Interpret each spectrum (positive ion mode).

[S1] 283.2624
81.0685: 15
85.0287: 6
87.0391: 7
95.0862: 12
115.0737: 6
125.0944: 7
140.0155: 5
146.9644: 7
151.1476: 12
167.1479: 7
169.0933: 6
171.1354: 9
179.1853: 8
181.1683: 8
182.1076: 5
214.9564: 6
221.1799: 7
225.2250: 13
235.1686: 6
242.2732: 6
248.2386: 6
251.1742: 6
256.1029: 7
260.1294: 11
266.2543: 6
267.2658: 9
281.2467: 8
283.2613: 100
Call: Ion formula probably C18H35O2+. Elutes at 8.6 min.

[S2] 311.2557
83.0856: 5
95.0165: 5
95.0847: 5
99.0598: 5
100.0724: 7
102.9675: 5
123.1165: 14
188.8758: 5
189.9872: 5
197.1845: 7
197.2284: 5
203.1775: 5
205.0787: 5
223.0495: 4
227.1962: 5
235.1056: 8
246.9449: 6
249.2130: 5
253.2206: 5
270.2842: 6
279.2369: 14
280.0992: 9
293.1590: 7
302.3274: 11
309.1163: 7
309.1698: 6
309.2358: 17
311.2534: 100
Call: Small ions: 123.1165 C9H15+, 83.0856 C6H11+. Elutes at 8.7 min.

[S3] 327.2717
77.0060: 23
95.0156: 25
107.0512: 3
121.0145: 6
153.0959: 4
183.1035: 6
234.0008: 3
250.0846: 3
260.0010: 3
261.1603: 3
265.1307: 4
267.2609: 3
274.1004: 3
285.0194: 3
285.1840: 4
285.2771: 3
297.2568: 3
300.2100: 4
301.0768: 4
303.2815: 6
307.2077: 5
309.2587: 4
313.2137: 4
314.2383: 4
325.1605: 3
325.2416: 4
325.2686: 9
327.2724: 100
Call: Not annotated. Elutes at 8.5 min.

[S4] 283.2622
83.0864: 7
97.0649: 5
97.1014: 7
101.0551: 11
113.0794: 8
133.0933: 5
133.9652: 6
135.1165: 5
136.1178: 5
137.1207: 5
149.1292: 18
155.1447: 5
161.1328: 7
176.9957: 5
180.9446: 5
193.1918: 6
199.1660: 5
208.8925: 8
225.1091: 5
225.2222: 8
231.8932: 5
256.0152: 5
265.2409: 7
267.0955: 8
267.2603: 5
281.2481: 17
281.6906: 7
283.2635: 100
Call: Ion formula probably C18H35O2+. Elutes at 8.6 min.

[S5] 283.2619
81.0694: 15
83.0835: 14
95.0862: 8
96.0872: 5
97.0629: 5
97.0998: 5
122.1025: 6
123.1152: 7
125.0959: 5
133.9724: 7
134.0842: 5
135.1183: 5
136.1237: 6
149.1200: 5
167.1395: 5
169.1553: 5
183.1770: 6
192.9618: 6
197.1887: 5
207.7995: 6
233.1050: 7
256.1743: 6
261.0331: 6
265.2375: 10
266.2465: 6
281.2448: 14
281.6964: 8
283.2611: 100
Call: Ion formula probably C18H35O2+. Elutes at 8.7 min.

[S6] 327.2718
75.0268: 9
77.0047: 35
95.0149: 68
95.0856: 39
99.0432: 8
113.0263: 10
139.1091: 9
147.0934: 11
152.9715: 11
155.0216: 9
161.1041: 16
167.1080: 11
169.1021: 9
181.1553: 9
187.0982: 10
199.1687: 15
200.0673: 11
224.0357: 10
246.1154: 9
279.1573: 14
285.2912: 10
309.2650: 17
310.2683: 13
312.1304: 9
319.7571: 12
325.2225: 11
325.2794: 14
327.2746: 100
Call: Small ions: 169.1021 C13H13+, 95.0856 C7H11+. Elutes at 8.7 min.

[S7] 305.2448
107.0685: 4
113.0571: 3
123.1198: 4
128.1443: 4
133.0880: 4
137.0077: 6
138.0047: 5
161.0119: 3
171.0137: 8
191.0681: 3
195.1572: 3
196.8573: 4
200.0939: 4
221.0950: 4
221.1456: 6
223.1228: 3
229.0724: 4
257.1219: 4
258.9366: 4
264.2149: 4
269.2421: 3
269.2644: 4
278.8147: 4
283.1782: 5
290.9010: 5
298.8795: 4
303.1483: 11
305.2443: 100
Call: Ion formula C18H34NaO2+; adduct and structure open. This ion alone may not settle the call. Elutes at 8.6 min.

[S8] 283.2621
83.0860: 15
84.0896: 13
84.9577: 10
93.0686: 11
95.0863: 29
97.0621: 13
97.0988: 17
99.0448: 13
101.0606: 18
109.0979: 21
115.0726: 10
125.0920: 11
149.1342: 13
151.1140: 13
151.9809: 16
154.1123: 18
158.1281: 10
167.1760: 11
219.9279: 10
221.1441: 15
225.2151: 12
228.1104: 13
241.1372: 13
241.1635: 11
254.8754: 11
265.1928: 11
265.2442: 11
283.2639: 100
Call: Ion formula probably C18H35O2+. Some main peaks are unassigned, so the spectrum may be mixed. Elutes at 8.6 min.

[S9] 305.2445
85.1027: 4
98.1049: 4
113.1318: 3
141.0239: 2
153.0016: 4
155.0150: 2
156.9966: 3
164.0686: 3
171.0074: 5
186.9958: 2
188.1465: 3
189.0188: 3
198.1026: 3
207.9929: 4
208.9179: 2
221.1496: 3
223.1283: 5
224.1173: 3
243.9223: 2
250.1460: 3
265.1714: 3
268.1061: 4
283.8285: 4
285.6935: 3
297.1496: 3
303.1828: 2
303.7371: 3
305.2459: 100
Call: Ion formula probably C18H34NaO2+. This ion alone may not settle the call. Elutes at 8.6 min.

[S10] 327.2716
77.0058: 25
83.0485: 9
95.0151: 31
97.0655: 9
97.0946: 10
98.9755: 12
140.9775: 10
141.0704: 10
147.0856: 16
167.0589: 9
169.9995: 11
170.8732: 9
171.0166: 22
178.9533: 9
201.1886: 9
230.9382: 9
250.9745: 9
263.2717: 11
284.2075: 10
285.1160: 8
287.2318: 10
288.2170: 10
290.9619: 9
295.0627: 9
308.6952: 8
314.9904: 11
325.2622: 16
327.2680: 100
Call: Small ions: 97.0655 C6H9O+. Elutes at 8.6 min.

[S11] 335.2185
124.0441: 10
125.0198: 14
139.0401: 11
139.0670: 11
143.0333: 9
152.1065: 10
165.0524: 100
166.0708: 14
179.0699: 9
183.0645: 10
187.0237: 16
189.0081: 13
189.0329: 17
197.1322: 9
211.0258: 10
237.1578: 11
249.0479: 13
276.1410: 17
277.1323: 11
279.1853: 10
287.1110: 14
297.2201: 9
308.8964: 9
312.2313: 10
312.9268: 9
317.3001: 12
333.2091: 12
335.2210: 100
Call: Ion formula probably C18H32NaO4+. Elutes at 8.6 min.

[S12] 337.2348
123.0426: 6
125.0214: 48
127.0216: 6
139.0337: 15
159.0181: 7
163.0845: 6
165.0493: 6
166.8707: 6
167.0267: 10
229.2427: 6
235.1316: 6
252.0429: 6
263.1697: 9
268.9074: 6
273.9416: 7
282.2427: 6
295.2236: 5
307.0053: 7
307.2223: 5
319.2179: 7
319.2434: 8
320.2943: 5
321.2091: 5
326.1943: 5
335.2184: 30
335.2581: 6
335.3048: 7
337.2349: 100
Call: Neutral losses: CH2O to 307.2223, C2H2O to 295.2236. Elutes at 8.8 min.

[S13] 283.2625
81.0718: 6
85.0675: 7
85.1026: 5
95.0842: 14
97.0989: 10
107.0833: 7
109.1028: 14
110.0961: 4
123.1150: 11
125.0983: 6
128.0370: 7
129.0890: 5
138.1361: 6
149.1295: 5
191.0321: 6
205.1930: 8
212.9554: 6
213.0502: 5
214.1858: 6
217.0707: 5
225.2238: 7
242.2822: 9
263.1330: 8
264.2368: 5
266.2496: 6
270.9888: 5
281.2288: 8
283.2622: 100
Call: Ion formula probably C18H35O2+. Elutes at 8.7 min.

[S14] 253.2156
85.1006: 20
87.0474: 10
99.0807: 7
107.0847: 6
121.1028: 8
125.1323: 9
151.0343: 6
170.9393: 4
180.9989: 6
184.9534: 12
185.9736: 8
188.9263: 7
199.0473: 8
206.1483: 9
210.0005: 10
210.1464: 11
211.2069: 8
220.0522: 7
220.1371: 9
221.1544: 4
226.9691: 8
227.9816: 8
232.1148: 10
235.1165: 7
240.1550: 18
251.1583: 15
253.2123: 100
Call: Small ions: 125.1323 C9H17+, 85.1006 C6H13+. Elutes at 8.7 min.

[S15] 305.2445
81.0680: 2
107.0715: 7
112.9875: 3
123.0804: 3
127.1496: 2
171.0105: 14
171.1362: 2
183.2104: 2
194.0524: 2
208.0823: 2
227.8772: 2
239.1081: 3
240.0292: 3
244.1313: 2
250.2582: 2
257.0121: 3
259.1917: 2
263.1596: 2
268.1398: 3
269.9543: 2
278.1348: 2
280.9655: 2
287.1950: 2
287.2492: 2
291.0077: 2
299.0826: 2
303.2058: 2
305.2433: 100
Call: Ion formula probably C18H34NaO2+. This ion alone may not settle the call. Elutes at 8.6 min.

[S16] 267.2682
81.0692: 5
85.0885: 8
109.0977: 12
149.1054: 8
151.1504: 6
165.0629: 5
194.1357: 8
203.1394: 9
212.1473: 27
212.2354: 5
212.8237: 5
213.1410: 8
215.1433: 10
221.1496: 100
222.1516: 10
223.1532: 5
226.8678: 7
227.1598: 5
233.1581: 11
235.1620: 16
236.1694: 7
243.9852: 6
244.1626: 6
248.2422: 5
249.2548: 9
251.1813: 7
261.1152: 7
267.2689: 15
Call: Ion formula probably C18H35O+. This scan alone may not settle the call. Some main peaks are unassigned, so the spectrum may be mixed. Elutes at 8.5 min.

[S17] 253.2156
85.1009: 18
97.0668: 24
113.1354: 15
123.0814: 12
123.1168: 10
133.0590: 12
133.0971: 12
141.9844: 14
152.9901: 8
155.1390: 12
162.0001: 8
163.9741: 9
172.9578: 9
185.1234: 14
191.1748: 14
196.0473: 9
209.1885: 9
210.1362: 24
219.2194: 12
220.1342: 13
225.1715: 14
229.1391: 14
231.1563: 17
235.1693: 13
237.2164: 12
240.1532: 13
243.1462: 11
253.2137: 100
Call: Small ions: 123.1168 C9H15+, 123.0814 C8H11O+, 85.1009 C6H13+. Elutes at 8.7 min.

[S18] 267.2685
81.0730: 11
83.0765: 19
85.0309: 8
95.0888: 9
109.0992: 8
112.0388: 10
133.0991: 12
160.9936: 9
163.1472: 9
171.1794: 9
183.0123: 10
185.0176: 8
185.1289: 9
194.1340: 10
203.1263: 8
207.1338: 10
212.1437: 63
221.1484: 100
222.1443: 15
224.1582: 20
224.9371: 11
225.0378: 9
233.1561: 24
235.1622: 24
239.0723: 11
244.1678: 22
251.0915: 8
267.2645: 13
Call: Ion formula probably C18H35O+. This scan alone may not settle the call. Some main peaks are unassigned, so the spectrum may be mixed. Elutes at 8.5 min.

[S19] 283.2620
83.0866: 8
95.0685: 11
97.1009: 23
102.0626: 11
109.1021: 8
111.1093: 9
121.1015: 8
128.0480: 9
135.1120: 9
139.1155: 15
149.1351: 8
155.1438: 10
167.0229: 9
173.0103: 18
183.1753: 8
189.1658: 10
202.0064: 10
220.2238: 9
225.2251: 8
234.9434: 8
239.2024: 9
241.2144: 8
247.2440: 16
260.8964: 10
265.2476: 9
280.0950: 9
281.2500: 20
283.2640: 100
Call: Ion formula probably C18H35O2+. Elutes at 8.6 min.

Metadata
Mass spectrometer: maXis
Run type: blank
Dataset: CalTech murine model autism study
MassIVE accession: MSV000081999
